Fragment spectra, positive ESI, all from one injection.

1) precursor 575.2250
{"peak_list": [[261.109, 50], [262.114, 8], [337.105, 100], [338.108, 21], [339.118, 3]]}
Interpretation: Best ion formula, uncertain: C31H36NaO9+. Observed at 236 s.
Fragment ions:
- 261.109 C13H18NaO4+

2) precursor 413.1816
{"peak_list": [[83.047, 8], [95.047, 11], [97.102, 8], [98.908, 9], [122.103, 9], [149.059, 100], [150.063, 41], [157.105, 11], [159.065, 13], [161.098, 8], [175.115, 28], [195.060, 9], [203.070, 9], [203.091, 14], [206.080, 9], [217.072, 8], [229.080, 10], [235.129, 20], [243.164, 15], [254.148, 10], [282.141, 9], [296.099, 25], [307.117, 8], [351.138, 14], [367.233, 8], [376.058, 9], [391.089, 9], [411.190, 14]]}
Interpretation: Best ion formula, uncertain: C21H25N4O5+. Observed at 246 s.
Fragment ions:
- 95.047 C4H5N3+•
- 97.102 C7H13+
- 149.059 C9H9O2+
- 159.065 C7H11O4+
- 203.070 C12H11O3+
- 203.091 C9H15O5+
- 217.072 C10H9N4O2+ (loss of C11H16O3)
- 235.129 C9H19N2O5+ (loss of C12H6N2)

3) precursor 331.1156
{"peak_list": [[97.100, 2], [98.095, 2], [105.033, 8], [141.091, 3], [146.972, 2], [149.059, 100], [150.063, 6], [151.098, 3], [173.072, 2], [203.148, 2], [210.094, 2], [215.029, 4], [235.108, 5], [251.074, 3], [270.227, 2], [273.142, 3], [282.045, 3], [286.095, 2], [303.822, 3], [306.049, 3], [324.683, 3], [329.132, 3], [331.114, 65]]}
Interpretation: Best ion formula, uncertain: C16H20NaO6+. This scan alone may not settle the call. Observed at 247 s.
Fragment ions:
- 105.033 C7H5O+
- 149.059 C9H9O2+ (loss of C7H11NaO4)
- 331.114 C16H20NaO6+ precursor

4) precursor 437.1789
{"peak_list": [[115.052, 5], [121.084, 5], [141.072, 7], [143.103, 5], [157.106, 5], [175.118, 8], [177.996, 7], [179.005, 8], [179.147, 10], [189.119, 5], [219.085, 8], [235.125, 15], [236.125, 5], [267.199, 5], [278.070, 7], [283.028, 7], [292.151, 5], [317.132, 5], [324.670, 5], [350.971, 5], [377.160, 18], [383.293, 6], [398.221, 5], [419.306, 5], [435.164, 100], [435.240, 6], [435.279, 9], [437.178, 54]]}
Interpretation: Best ion formula, uncertain: C20H30NaO9+. This scan alone may not settle the call. Observed at 247 s.

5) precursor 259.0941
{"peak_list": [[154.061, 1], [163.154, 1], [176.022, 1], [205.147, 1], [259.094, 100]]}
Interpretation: Best ion formula, uncertain: C13H16NaO4+. This scan alone may not settle the call. Observed at 248 s.

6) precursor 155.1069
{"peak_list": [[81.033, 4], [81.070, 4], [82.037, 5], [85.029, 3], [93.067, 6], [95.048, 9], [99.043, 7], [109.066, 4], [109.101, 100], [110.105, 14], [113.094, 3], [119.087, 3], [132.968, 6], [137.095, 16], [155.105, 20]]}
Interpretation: Ion C9H15O2+, likely [M+H]+ of C9H14O2; structure open. This scan alone may not settle the call. Observed at 251 s.
Ranked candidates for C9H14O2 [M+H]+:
- 0.34 4-methyl-2-propan-2-yl-2,3-dihydropyran-6-one, CC1=CC(=O)OC(C(C)C)C1
- 0.14 2-nonen-4-olide, CCCCCC1C=CC(=O)O1
- 0.03 2-butan-2-yl-2,3-dihydropyran-6-one, CCC(C)C1CC=CC(=O)O1
- 0.03 2-butyl-3-methyl-2H-furan-5-one, CCCCC1OC(=O)C=C1C
- 0.03 2-(3-methylcyclohexen-1-yl)acetic acid, CC1C=C(CC(=O)O)CCC1
- 0.43 other
Fragment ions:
- 109.101 C8H13+ (loss of CH2O2)
- 137.095 C9H13O+ (loss of H2O)
- 155.105 C9H15O2+ precursor

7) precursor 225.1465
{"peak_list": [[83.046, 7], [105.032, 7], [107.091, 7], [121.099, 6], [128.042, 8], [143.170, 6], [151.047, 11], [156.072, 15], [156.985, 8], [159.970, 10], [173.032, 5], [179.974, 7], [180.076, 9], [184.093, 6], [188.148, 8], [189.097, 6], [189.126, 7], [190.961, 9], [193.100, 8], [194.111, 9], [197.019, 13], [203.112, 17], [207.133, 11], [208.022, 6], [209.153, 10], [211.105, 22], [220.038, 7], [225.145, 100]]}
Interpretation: Neutral losses: 2 H2O to 189.126. Observed at 255 s.

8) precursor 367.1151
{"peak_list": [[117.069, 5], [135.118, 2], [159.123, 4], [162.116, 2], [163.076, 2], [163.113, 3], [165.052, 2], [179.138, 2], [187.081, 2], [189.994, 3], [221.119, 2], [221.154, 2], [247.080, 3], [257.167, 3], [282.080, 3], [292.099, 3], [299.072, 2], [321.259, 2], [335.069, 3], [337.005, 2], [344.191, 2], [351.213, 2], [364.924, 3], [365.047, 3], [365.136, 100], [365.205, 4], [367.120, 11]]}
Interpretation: Best ion formula, uncertain: C19H20NaO6+. This scan alone may not settle the call. Much of the strong signal is not assigned to this ion. Observed at 260 s.

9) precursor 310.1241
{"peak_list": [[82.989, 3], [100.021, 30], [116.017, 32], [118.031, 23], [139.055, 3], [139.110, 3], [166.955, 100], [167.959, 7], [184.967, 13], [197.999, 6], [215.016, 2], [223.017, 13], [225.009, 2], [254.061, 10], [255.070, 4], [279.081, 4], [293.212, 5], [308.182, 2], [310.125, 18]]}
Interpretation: Ion C12H25NO4PS+, likely [M+H]+ of C12H24NO4PS; structure open. Observed at 260 s.
Fragment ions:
- 100.021 C4H6NS+
- 116.017 C4H6NOS+ (loss of C8H19O3P)
- 118.031 C4H8NOS+ (loss of C8H17O3P)
- 166.955 C3H4O4PS+ (loss of C9H21N)
- 197.999 C4H9NO4PS+ (loss of C8H16)
- 254.061 C8H17NO4PS+ (loss of C4H8)
- 279.081 C11H20O4PS+ (loss of CH5N)
- 310.125 C12H25NO4PS+ precursor

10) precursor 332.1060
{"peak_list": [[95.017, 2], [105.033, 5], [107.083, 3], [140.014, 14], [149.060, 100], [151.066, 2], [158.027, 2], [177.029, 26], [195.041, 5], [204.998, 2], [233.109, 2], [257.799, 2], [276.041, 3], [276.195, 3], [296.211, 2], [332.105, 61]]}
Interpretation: Ion C18H19ClNO3+, likely [M+H]+ of C18H18ClNO3; structure open. This scan alone may not settle the call. Observed at 260 s.
Fragment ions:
- 105.033 C7H5O+
- 149.060 C9H9O2+ (loss of C9H10ClNO)
- 332.105 C18H19ClNO3+ precursor

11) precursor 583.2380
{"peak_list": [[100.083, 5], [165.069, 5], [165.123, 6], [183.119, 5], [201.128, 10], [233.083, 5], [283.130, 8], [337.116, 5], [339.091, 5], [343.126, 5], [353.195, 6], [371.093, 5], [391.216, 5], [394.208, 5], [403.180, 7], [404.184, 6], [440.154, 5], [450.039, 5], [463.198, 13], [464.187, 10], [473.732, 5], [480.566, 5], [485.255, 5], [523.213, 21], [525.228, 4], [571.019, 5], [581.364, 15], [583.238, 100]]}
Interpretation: Ion formula C26H40NaO13+; adduct and structure open. This scan alone may not settle the call. Observed at 260 s.

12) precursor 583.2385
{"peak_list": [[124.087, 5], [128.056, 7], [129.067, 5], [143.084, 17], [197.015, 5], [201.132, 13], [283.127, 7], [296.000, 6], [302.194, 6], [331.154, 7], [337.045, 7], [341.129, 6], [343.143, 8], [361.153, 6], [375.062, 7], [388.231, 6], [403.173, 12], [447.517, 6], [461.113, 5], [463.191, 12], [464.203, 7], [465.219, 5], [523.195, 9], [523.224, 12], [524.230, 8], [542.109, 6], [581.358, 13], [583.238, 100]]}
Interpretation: Ion formula C26H40NaO13+; adduct and structure open. This scan alone may not settle the call. Observed at 262 s.

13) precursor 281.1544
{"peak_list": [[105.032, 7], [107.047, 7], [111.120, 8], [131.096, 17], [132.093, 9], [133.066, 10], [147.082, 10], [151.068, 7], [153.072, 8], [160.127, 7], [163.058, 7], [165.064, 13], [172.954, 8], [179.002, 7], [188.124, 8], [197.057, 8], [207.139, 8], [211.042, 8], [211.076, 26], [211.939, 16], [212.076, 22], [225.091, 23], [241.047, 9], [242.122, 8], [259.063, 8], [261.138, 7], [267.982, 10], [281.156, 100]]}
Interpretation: Neutral losses: C4H8 to 225.091. Observed at 263 s.

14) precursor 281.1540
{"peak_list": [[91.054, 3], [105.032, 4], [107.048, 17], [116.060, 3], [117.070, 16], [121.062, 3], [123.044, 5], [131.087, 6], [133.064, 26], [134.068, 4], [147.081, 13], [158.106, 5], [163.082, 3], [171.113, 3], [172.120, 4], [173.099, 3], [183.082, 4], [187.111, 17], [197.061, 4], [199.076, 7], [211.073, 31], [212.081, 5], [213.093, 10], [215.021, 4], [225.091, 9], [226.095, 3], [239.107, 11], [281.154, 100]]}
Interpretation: Ion C19H21O2+, likely [M+H]+ of C19H20O2; structure open. Observed at 264 s.
Ranked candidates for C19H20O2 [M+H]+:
- 0.30 Oc1ccc2cc1Oc1ccc(cc1)CCCC=CCC2
- 0.70 other
Fragment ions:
- 91.054 C7H7+ (loss of C12H14O2)
- 107.048 C7H7O+ (loss of C12H14O)
- 117.070 C9H9+ (loss of C10H12O2)
- 123.044 C7H7O2+ (loss of C12H14)
- 133.064 C9H9O+ (loss of C10H12O)
- 147.081 C10H11O+ (loss of C9H10O)
- 187.111 C13H15O+ (loss of C6H6O)
- 197.061 C13H9O2+ (loss of C6H12)
- 199.076 C13H11O2+ (loss of C6H10)
- 225.091 C15H13O2+ (loss of C4H8)
- 239.107 C16H15O2+ (loss of C3H6)
- 281.154 C19H21O2+ precursor

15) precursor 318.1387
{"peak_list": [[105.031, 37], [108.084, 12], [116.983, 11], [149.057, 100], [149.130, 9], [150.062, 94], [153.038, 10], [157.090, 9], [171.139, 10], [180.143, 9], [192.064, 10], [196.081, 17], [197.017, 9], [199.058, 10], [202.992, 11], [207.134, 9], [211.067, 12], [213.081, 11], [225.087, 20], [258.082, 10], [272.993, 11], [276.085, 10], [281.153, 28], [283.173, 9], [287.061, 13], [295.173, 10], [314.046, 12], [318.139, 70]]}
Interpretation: Fragments with one fitting formula: 171.139 C10H19O2+. Observed at 264 s.

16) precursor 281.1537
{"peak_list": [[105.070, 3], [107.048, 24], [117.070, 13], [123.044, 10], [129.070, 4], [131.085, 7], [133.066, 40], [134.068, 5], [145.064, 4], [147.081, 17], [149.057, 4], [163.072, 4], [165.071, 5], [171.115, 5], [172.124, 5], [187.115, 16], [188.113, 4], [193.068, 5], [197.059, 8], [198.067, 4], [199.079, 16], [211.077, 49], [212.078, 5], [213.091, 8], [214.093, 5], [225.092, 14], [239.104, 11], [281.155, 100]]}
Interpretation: Ion C19H21O2+, likely [M+H]+ of C19H20O2; structure open. Observed at 264 s.
Ranked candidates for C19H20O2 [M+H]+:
- 0.46 Oc1ccc2cc1Oc1ccc(cc1)CCCC=CCC2
- 0.54 other
Fragment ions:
- 105.070 C8H9+ (loss of C11H12O2)
- 107.048 C7H7O+ (loss of C12H14O)
- 117.070 C9H9+ (loss of C10H12O2)
- 123.044 C7H7O2+ (loss of C12H14)
- 129.070 C10H9+ (loss of C9H12O2)
- 131.085 C10H11+ (loss of C9H10O2)
- 133.066 C9H9O+ (loss of C10H12O)
- 145.064 C10H9O+ (loss of C9H12O)
- 147.081 C10H11O+ (loss of C9H10O)
- 165.071 C13H9+ (loss of C6H12O2)
- 172.124 C13H16+•
- 197.059 C13H9O2+ (loss of C6H12)
- 213.091 C14H13O2+ (loss of C5H8)
- 225.092 C15H13O2+ (loss of C4H8)
- 281.155 C19H21O2+ precursor

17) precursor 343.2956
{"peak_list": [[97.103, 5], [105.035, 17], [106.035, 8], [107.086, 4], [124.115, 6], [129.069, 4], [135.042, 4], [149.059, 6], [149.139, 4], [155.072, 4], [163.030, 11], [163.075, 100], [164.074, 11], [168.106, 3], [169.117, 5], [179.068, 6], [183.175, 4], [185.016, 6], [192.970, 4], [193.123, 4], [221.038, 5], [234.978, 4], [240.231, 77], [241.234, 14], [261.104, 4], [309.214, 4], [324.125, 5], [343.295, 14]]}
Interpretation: Best ion formula, uncertain: C19H39N2O3+. This scan alone may not settle the call. Observed at 270 s.
Fragment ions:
- 129.069 C10H9+
- 149.059 C9H9O2+ (loss of C10H30N2O)
- 163.075 C10H11O2+ (loss of C9H28N2O)
- 183.175 C12H23O+ (loss of C7H16N2O2)
- 240.231 C15H30NO+ (loss of C4H9NO2)
- 343.295 C19H39N2O3+ precursor

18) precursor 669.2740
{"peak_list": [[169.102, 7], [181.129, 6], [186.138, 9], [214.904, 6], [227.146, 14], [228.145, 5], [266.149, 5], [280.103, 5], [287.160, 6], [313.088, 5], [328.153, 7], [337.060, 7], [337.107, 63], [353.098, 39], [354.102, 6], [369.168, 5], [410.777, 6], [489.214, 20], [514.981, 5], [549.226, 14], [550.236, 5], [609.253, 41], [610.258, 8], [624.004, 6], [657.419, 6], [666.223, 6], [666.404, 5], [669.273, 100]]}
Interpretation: Best ion formula, uncertain: C30H46NaO15+. This scan alone may not settle the call. Observed at 274 s.
Fragment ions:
- 169.102 C13H13+
- 313.088 C12H18NaO8+
- 328.153 C16H24O7+•
- 337.060 C8H17O14+
- 337.107 C20H17O5+
- 369.168 C20H26NaO5+
- 669.273 C30H46NaO15+ precursor

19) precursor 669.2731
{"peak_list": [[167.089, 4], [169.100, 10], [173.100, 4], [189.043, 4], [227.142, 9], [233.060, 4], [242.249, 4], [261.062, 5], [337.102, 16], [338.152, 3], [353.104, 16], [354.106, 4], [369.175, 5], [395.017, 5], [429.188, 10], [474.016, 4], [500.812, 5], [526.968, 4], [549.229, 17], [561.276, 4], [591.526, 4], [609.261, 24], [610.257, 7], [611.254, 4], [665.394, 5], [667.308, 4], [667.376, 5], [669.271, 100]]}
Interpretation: Best ion formula, uncertain: C30H46NaO15+. This scan alone may not settle the call. Observed at 275 s.

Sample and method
Sample origin: Homo sapiens
Mass spectrometer: maXis
Material: feces
Study: Danone fermentation study
Tags: fecal, fermentation, fermented foods
Repository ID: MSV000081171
